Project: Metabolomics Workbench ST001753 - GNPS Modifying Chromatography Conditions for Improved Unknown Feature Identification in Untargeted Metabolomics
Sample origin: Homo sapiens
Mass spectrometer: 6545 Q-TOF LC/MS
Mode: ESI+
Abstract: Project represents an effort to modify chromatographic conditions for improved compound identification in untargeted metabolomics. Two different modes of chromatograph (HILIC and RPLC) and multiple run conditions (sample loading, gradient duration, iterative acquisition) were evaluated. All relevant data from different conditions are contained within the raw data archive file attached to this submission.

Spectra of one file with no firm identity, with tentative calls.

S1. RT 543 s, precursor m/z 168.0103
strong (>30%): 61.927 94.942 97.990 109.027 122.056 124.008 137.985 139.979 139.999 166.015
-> Neutral losses: C2H4 to 139.979.

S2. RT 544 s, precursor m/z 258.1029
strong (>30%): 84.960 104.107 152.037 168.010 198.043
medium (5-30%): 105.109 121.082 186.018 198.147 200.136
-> No confident match or formula.

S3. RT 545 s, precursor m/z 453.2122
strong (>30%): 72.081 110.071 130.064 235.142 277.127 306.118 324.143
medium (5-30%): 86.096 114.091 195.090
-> Small ions: 86.096 C5H12N+, 72.081 C4H10N+. Commonly read as 86.096 (leucine or isoleucine immonium), though other structures fit.
